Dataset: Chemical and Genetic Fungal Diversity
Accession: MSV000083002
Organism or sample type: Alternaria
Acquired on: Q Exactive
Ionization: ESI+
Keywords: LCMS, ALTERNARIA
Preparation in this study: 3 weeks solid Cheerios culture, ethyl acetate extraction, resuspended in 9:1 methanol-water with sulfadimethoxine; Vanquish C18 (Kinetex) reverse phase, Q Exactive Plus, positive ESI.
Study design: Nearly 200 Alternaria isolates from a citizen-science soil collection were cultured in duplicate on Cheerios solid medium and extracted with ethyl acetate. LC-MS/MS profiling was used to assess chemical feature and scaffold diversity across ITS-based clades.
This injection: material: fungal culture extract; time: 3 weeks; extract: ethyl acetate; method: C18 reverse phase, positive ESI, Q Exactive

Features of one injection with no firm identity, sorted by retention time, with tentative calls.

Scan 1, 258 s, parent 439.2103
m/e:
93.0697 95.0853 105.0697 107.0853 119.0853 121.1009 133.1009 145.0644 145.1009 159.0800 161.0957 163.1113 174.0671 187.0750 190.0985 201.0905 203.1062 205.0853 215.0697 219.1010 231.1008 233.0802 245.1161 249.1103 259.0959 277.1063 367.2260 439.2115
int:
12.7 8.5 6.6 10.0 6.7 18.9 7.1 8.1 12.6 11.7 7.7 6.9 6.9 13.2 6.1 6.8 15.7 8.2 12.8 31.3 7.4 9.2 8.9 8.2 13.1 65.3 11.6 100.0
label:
[C7H9+] [C7H11+] [C8H9+] [C8H11+] [C9H11+] - [C10H13+] [C10H9O+] [C11H13+] [C11H11O+] [C11H13O+] [C11H15O+] [C11H10O2+•] [C12H11O2+] - [C13H13O2+] [C13H15O2+] [C12H13O3+] [C13H11O3+] [C13H15O3+] [C14H15O3+] [C13H13O4+] [C15H17O3+] - [C15H15O4+] [C15H17O5+] [C24H31O3+ loss of C2O3] [C26H31O6+ (precursor)]
Interpretation: Ion C26H31O6+, likely [M+H]+ of C26H30O6; structure open. Estimated probability 0.79.

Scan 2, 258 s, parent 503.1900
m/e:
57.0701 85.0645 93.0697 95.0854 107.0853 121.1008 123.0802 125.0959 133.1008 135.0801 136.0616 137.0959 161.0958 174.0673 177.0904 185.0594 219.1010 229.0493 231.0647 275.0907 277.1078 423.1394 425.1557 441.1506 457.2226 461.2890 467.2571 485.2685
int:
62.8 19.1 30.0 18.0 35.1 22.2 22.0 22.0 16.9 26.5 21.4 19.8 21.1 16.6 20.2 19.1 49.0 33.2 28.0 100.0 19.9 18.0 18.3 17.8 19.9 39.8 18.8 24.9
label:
[C4H9+] [C5H9O+] [C7H9+] [C7H11+] [C8H11+] - [C8H11O+] [C8H13O+] [C10H13+] [C9H11O+] - [C9H13O+] [C11H13O+] [C11H10O2+•] [C11H13O2+] [C12H9O2+] [C13H15O3+] [C13H9O4+] [C13H11O4+] [C15H15O5+] - - - - - - - -
Interpretation: Best ion formula, uncertain: C26H31O10+. Estimated probability 0.79.

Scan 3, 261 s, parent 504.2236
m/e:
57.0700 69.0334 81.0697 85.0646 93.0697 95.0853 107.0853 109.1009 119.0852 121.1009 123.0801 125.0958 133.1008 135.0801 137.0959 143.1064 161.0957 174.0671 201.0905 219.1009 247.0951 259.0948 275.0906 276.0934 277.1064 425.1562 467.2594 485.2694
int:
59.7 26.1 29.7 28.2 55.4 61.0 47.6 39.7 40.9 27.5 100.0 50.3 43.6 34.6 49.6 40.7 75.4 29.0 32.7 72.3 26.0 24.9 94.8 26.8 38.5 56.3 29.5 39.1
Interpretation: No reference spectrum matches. No formula scored well. Low-mass fragments fit 143.1064 C8H15O2+, 137.0959 C9H13O+, 135.0801 C9H11O+, 133.1008 C10H13+, 125.0958 C8H13O+, 123.0801 C8H11O+, 119.0852 C9H11+, 109.1009 C8H13+, 107.0853 C8H11+, 95.0853 C7H11+, 93.0697 C7H9+, 85.0646 C5H9O+, 81.0697 C6H9+, 69.0334 C4H5O+, 57.0700 C4H9+.

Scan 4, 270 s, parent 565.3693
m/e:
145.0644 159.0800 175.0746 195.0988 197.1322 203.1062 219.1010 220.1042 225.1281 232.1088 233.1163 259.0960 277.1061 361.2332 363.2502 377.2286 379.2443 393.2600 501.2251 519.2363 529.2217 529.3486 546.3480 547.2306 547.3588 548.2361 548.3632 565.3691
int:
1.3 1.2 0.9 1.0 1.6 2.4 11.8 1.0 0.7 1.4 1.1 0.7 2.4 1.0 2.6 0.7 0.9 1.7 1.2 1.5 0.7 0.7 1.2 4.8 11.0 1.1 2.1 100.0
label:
[C10H9O+] [C11H11O+] [C11H11O2+] [C9H16NaO3+] [C15H17+] [C13H15O2+] [C13H15O3+] - - [C14H16O3+•] [C14H17O3+] [C15H15O4+] [C15H17O5+] [C20H34NaO4+] [C20H36NaO4+] [C20H34NaO5+] [C20H36NaO5+] [C21H38NaO5+] - - - - - - [C30H52NaO7+ loss of H2O] - - [C30H54NaO8+ (precursor)]
Interpretation: Best ion formula, uncertain: C30H54NaO8+. Estimated probability 0.58.

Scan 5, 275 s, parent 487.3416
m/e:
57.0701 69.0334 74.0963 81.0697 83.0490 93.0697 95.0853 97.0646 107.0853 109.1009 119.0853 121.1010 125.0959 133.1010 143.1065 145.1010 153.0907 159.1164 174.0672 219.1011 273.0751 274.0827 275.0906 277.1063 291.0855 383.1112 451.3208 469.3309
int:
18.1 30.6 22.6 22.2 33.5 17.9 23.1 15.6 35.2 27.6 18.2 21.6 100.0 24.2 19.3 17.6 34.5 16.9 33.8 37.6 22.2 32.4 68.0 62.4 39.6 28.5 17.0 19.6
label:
[C4H9+] [C4H5O+] - [C6H9+] [C5H7O+] [C7H9+] [C7H11+] [C6H9O+] [C8H11+] [C8H13+] [C9H11+] - [C8H13O+] [C10H13+] [C8H15O2+] [C11H13+] [C9H13O2+] [C12H15+] [C11H10O2+•] [C13H15O3+] - - [C15H15O5+] [C15H17O5+] - - [C30H43O3+ loss of 2 H2O] [C30H45O4+ loss of H2O]
Interpretation: Best ion formula, uncertain: C30H47O5+. Estimated probability 0.84.

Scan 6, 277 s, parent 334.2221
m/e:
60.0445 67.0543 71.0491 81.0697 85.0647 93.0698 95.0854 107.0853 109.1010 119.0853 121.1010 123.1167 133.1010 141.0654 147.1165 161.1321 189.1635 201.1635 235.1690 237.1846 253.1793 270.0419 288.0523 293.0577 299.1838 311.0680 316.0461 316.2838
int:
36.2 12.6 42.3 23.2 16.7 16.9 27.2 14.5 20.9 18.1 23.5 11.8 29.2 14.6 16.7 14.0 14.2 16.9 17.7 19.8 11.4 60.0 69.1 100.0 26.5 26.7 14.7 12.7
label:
[C2H6NO+] [C5H7+] [C4H7O+] [C6H9+] [C5H9O+] [C7H9+] [C7H11+] [C8H11+] [C8H13+] [C9H11+] - [C9H15+] [C10H13+] - [C11H15+] [C12H17+] [C14H21+] [C15H21+] [C15H23O2+ loss of CH9NO4] [C15H25O2+ loss of CH7NO4] [C15H25O3+ loss of CH7NO3] - - - [C16H27O5+ loss of H2O + NH3] - - -
Interpretation: Best ion formula, uncertain: C16H32NO6+. Another ion of the same compound would help confirm this. Estimated probability 0.68.

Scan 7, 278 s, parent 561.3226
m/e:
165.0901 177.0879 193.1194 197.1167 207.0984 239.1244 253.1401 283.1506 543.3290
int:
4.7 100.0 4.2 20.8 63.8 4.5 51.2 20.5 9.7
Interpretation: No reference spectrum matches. No formula scored well.

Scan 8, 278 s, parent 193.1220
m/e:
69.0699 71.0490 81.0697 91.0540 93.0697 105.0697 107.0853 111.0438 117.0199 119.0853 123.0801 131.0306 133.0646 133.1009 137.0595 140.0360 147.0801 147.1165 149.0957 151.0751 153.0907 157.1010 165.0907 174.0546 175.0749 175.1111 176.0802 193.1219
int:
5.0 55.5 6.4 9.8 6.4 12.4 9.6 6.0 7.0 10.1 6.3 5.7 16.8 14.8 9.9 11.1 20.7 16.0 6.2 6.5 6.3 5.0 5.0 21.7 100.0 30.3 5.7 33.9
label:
[C5H9+] [C4H7O+] [C6H9+] [C7H7+] [C7H9+] [C8H9+ loss of C4H8O2] [C8H11+ loss of C4H6O2] [C6H7O2+ loss of C6H10] - [C9H11+ loss of C3H6O2] [C8H11O+ loss of C4H6O] - [C9H9O+ loss of C3H8O] [C10H13+ loss of C2H4O2] [C8H9O2+ loss of C4H8] - [C10H11O+ loss of C2H6O] [C11H15+ loss of CH2O2] [C10H13O+ loss of C2H4O] [C9H11O2+ loss of C3H6] [C9H13O2+ loss of C3H4] [C12H13+ loss of 2 H2O] [C10H13O2+ loss of C2H4] - - [C12H15O+ loss of H2O] - [C12H17O2+ (precursor)]
Interpretation: Ion formula C12H17O2+; adduct and structure open. Estimated probability 1.00.
